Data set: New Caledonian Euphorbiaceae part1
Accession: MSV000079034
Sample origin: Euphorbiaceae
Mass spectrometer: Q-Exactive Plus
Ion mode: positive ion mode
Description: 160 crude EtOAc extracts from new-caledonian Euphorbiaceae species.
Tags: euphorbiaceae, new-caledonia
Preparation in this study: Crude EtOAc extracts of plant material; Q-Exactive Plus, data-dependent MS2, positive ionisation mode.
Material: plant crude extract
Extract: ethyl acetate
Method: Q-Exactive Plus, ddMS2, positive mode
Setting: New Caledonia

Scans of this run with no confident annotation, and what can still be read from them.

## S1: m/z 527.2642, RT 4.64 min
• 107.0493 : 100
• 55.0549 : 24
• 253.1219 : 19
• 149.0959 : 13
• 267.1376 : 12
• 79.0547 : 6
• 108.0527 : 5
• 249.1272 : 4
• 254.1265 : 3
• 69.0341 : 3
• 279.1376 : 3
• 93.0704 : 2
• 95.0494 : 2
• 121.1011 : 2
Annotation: Small ions: 107.0493 C7H7O+, 79.0547 C6H7+, 55.0549 C4H7+.

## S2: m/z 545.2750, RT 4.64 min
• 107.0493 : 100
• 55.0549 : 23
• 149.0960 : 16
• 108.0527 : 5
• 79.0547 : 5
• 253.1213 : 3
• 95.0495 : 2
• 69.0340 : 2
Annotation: Small ions: 107.0493 C7H7O+, 55.0549 C4H7+.

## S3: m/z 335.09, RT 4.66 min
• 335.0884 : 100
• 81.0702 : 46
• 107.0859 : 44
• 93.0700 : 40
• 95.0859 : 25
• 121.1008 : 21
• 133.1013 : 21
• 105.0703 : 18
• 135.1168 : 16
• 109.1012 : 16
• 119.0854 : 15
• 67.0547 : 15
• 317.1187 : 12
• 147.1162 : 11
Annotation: Small ions: 119.0854 C9H11+, 109.1012 C8H13+, 107.0859 C8H11+, 105.0703 C8H9+, 95.0859 C7H11+, 93.0700 C7H9+, 81.0702 C6H9+, 67.0547 C5H7+.

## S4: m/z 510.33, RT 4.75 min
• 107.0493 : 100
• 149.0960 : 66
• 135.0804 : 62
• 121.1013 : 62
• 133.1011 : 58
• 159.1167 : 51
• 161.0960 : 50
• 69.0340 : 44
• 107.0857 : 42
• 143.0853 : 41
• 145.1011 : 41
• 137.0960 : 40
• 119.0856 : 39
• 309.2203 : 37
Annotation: Tentative composition C32H45O5+. What was isolated is the M+1 isotope of that ion. Confidence 0.73.

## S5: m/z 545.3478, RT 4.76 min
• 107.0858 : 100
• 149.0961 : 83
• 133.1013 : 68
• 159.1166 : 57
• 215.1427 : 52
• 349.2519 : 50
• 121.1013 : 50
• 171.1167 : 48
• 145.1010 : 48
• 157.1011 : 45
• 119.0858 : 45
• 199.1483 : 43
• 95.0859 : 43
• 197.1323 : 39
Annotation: Small ions: 171.1167 C13H15+, 159.1166 C12H15+, 157.1011 C12H13+, 149.0961 C10H13O+, 145.1010 C11H13+, 119.0858 C9H11+, 107.0858 C8H11+, 95.0859 C7H11+.

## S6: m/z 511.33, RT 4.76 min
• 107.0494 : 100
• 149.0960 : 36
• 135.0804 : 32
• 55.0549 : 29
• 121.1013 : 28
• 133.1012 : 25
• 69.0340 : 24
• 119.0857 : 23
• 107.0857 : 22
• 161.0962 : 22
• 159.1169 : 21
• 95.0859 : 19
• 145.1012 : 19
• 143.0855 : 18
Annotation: Small ions: 159.1169 C12H15+, 149.0960 C10H13O+, 145.1012 C11H13+, 143.0855 C11H11+, 135.0804 C9H11O+, 119.0857 C9H11+, 107.0857 C8H11+, 107.0494 C7H7O+, 95.0859 C7H11+, 69.0340 C4H5O+, 55.0549 C4H7+.

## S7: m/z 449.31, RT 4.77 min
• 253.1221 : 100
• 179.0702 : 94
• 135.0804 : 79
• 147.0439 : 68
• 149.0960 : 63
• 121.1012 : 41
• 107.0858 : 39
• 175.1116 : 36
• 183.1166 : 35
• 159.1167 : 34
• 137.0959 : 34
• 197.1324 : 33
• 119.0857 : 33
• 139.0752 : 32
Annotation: Small ions: 159.1167 C12H15+, 135.0804 C9H11O+, 119.0857 C9H11+, 107.0858 C8H11+.

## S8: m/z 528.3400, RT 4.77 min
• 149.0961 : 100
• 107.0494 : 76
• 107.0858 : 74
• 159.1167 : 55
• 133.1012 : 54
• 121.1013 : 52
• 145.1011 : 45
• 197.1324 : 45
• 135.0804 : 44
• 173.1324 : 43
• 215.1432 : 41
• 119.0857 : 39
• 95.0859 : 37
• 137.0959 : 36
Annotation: Small ions: 173.1324 C13H17+, 159.1167 C12H15+, 149.0961 C10H13O+, 145.1011 C11H13+, 135.0804 C9H11O+, 119.0857 C9H11+, 107.0858 C8H11+, 107.0494 C7H7O+, 95.0859 C7H11+.

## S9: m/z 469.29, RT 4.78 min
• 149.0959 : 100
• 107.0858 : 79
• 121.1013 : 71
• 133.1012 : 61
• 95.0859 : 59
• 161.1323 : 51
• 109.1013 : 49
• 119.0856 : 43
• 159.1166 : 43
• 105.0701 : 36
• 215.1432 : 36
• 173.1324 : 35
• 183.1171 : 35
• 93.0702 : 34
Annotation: Small ions: 173.1324 C13H17+, 161.1323 C12H17+, 159.1166 C12H15+, 119.0856 C9H11+, 109.1013 C8H13+, 107.0858 C8H11+, 105.0701 C8H9+, 95.0859 C7H11+, 93.0702 C7H9+.

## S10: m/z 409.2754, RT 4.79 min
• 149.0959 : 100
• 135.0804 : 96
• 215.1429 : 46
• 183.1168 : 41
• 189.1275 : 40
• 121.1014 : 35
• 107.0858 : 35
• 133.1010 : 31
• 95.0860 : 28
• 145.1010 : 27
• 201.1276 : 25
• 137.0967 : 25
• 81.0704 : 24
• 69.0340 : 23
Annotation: Small ions: 145.1010 C11H13+, 137.0967 C9H13O+, 135.0804 C9H11O+, 107.0858 C8H11+, 95.0860 C7H11+, 81.0704 C6H9+, 69.0340 C4H5O+.

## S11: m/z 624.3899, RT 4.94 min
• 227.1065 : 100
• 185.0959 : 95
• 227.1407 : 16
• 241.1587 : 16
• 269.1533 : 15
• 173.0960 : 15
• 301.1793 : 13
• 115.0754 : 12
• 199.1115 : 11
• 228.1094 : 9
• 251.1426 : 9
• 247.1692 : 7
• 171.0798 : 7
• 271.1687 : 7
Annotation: Small ions: 115.0754 C6H11O2+.

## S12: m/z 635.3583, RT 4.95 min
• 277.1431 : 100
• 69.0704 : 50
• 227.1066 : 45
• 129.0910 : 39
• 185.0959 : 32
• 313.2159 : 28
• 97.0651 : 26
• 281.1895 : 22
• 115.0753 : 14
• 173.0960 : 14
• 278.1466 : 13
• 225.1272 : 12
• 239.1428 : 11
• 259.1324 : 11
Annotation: Small ions: 129.0910 C7H13O2+, 115.0753 C6H11O2+, 97.0651 C6H9O+, 69.0704 C5H9+.

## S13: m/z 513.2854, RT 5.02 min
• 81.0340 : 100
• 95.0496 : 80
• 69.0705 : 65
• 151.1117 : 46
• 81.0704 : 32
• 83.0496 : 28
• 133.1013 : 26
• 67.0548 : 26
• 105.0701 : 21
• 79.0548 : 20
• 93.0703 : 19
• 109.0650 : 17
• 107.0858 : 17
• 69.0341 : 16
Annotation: Small ions: 151.1117 C10H15O+, 109.0650 C7H9O+, 107.0858 C8H11+, 105.0701 C8H9+, 95.0496 C6H7O+, 93.0703 C7H9+, 83.0496 C5H7O+, 81.0704 C6H9+, 81.0340 C5H5O+, 79.0548 C6H7+, 69.0705 C5H9+, 69.0341 C4H5O+, 67.0548 C5H7+.

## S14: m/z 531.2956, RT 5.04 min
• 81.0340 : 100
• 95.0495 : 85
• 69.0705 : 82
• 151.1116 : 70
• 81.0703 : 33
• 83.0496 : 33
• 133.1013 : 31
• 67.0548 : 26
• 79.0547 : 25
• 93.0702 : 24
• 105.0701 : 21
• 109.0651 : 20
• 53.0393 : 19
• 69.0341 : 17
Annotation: Small ions: 109.0651 C7H9O+, 105.0701 C8H9+, 95.0495 C6H7O+, 93.0702 C7H9+, 83.0496 C5H7O+, 81.0703 C6H9+, 81.0340 C5H5O+, 79.0547 C6H7+, 69.0705 C5H9+, 69.0341 C4H5O+, 67.0548 C5H7+, 53.0393 C4H5+.

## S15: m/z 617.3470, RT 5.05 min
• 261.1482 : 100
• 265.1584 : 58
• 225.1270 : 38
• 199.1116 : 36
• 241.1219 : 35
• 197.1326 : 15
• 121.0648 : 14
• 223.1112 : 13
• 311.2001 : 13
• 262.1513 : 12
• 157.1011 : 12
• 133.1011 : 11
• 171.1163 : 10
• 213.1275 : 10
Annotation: Small ions: 157.1011 C12H13+, 121.0648 C8H9O+.

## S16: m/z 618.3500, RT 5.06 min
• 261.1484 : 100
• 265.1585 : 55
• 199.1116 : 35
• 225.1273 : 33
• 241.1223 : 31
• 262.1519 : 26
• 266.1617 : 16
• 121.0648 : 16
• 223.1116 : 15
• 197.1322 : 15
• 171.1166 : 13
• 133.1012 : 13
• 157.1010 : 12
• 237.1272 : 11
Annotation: Small ions: 171.1166 C13H15+, 157.1010 C12H13+, 121.0648 C8H9O+.

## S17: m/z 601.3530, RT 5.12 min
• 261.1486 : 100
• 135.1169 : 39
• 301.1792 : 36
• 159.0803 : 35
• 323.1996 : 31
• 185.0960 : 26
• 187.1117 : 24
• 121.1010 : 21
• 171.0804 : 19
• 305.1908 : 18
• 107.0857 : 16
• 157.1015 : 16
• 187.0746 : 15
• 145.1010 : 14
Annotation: Small ions: 157.1015 C12H13+, 145.1010 C11H13+, 107.0857 C8H11+.

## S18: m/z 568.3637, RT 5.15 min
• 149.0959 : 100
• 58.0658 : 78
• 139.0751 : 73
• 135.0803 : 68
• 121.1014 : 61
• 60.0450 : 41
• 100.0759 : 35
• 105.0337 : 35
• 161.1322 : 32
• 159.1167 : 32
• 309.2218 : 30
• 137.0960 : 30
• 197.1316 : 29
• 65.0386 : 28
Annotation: Small ions: 161.1322 C12H17+, 159.1167 C12H15+, 100.0759 C5H10NO+, 65.0386 C5H5+, 60.0450 C2H6NO+, 58.0658 C3H8N+.

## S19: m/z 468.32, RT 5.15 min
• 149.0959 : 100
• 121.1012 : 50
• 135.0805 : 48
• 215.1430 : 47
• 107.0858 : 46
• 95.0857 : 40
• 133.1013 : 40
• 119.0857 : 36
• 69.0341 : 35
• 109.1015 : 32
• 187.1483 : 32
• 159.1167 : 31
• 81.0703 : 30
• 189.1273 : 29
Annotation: Tentative composition C30H43O4+. What was isolated is the M+1 isotope of that ion. Confidence 0.83.

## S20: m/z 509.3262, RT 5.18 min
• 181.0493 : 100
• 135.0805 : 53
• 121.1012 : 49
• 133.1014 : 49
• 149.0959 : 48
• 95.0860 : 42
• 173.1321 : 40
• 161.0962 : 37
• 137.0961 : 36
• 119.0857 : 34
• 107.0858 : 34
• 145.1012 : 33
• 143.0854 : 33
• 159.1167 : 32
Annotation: Small ions: 173.1321 C13H17+, 159.1167 C12H15+, 145.1012 C11H13+, 143.0854 C11H11+, 137.0961 C9H13O+, 135.0805 C9H11O+, 119.0857 C9H11+, 107.0858 C8H11+, 95.0860 C7H11+.

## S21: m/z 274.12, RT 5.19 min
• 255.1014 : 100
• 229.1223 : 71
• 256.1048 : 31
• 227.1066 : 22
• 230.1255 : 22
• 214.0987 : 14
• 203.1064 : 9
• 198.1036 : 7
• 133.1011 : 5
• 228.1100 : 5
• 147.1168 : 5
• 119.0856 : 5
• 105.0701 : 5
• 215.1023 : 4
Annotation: Unassigned.

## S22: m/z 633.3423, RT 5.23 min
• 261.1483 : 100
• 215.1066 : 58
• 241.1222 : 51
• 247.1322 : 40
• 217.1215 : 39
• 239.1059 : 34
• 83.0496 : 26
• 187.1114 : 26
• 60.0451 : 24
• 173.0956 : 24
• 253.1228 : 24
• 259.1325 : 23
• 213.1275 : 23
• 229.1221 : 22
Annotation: Small ions: 83.0496 C5H7O+, 60.0451 C2H6NO+.

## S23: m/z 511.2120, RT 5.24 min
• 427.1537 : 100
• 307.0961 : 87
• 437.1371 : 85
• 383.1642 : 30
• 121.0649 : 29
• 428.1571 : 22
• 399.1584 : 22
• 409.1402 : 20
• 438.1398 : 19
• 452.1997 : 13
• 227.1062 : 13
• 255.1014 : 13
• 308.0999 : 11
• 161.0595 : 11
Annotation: Small ions: 121.0649 C8H9O+.

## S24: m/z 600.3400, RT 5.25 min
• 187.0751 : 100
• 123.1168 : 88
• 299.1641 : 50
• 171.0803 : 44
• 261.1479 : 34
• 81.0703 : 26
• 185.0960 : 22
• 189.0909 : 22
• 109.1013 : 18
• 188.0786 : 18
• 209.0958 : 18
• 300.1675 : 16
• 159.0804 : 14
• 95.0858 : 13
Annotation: Small ions: 123.1168 C9H15+, 109.1013 C8H13+, 95.0858 C7H11+, 81.0703 C6H9+.

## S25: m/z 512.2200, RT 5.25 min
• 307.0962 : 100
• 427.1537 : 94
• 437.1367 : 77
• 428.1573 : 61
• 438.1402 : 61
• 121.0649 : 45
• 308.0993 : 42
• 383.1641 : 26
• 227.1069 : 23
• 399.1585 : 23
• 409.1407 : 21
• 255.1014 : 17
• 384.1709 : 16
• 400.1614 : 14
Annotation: Small ions: 121.0649 C8H9O+.

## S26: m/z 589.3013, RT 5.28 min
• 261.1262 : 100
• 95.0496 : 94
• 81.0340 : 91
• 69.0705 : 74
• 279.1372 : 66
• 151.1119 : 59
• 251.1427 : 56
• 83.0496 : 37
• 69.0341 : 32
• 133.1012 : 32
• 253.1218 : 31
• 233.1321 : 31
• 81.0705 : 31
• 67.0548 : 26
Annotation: Small ions: 151.1119 C10H15O+, 95.0496 C6H7O+, 83.0496 C5H7O+, 81.0705 C6H9+, 81.0340 C5H5O+, 69.0705 C5H9+, 69.0341 C4H5O+, 67.0548 C5H7+.

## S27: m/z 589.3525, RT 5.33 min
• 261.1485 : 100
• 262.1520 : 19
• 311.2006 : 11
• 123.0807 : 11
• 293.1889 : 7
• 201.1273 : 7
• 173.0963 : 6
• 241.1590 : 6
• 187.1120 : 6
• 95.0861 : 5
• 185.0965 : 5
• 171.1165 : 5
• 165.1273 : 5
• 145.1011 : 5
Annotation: Small ions: 123.0807 C8H11O+, 95.0861 C7H11+.

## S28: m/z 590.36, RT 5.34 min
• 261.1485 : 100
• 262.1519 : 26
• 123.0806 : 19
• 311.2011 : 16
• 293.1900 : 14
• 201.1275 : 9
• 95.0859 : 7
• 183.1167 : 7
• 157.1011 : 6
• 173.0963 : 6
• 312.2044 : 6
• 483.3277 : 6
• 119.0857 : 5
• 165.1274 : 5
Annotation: Small ions: 165.1274 C11H17O+, 157.1011 C12H13+, 123.0806 C8H11O+, 119.0857 C9H11+, 95.0859 C7H11+.

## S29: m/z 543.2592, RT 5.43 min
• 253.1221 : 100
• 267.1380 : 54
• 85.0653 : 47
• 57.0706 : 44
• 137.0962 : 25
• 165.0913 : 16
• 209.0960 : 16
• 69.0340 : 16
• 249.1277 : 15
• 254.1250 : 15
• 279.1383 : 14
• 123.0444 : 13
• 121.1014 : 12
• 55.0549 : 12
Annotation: Small ions: 137.0962 C9H13O+, 123.0444 C7H7O2+, 85.0653 C5H9O+, 69.0340 C4H5O+, 57.0706 C4H9+, 55.0549 C4H7+.
